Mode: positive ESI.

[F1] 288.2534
strong (>30%): 252.232 [C16H30NO+]
medium (5-30%): 288.255 [precursor] 253.236 270.247 235.213 166.096 95.088 169.157 [C11H21O+] 222.217 168.975 279.051 249.186 271.246 232.208 253.210
weak (<5%): 112.076 [C6H10NO+] 223.220
What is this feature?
Ion formula C16H34NO3+; adduct and structure open. A better scan would help confirm this. Eluted at 4.3 min.

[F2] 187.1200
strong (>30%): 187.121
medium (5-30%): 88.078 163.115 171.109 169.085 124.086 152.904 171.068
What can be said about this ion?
Ion formula probably C10H16N2Na+. This ion alone may not settle the call. Eluted at 4.3 min.

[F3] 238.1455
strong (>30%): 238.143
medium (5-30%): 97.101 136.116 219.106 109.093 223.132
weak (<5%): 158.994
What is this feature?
Ion formula probably C13H20NO3+. A better scan would help confirm this. Eluted at 4.4 min.

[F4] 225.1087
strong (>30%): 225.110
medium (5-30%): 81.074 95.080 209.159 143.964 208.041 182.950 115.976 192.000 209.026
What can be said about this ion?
Ion formula probably C10H18NaO4+. A better scan would help confirm this. Eluted at 4.4 min.

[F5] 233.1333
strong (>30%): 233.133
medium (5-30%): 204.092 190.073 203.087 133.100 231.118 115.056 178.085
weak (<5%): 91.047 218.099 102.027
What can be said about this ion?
Ion formula C18H17+; adduct and structure open. A better scan would help confirm this. Eluted at 4.1 min.

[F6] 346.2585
strong (>30%): 328.247 [C18H34NO4+]
medium (5-30%): 271.226 [C16H31O3+] 310.234 76.042 311.234 329.257 235.210 217.192 253.214 [C16H29O2+] 326.218 111.117 [C8H15+] 184.095 [C9H14NO3+] 227.166 245.145 344.204 97.067 127.111 [C8H15O+] 312.230 306.175 305.128 137.129 308.234
Annotation?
Ion formula probably C18H36NO5+. Eluted at 4.4 min.
Structure candidates for C18H35NO5 [M+H]+, most likely first: Broussonetine C, O=C(CCCO)CCCCCCCCCC1NC(CO)C(O)C1O (0.15) | Broussonetine D, O=C(CCCCO)CCCCCCCCC1NC(CO)C(O)C1O (0.12) | something else (0.73)

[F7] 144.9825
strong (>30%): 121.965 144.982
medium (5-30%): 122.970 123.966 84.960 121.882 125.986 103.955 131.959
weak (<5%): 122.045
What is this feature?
Reads as inorganic or metal-containing ion. Eluted at 4.4 min.

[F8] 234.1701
strong (>30%): 217.144 [C11H21O4+]
medium (5-30%): 218.156 101.096 [C6H13O+] 93.071 [C7H9+] 97.099 119.089 215.147 181.108 192.028
Best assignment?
Ion formula probably C11H24NO4+. Eluted at 4.3 min.

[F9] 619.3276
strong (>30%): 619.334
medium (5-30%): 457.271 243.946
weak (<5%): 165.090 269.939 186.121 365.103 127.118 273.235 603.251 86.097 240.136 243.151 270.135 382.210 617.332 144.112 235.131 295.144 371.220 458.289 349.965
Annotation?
Small ions: 144.112 C6H14N3O+, 86.097 C5H12N+. Eluted at 4.5 min.

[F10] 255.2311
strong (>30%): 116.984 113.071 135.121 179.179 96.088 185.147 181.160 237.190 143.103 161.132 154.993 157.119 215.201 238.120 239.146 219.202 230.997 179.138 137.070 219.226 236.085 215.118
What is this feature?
Unassigned. Eluted at 4.2 min.

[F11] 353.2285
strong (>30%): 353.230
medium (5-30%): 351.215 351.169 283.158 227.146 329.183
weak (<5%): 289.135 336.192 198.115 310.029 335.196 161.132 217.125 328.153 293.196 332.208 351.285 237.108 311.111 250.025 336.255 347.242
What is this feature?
Ion formula probably C20H33O5+. A better scan would help confirm this. Eluted at 4.2 min.

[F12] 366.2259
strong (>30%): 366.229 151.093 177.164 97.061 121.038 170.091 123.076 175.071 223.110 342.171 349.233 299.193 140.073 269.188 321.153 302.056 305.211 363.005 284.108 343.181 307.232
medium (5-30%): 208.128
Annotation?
Ion formula probably C18H33NNaO5+. This ion alone may not settle the call. Eluted at 4.3 min.

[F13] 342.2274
strong (>30%): 324.216 [C18H30NO4+] 342.226 [precursor] 189.110 [C9H17O4+] 228.123 [C11H18NO4+] 249.182 325.217 267.191
medium (5-30%): 193.161 229.128 250.182 268.194 175.145 306.208 [C18H28NO3+] 182.116 163.073 326.223 314.236 194.162 269.183 296.221 [C17H30NO3+] 231.174 [C16H23O+] 76.042
Identity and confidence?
Ion formula probably C18H32NO5+. A better scan would help confirm this. Eluted at 4.4 min.

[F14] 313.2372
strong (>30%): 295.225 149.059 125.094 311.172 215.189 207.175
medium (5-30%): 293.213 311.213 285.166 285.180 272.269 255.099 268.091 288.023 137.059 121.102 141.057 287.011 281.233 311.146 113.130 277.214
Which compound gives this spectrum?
C18H33O4+; most likely C18H32O4 as [M+H]+. No structure assigned. Much of the strong signal is not assigned to this ion. Eluted at 4.2 min.

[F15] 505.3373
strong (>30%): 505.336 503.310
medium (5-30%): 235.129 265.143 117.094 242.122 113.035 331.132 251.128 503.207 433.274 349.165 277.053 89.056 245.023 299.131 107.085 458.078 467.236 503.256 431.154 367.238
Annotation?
Ion formula probably C24H50NaO9+. This ion alone may not settle the call. Eluted at 4.4 min.

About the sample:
Source: Homo sapiens
Instrument: maXis
Preparation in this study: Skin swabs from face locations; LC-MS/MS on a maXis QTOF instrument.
This injection: treatment: Colgate facial cleanser; time: day 14, 88 hours after use; material: facial skin swab
Data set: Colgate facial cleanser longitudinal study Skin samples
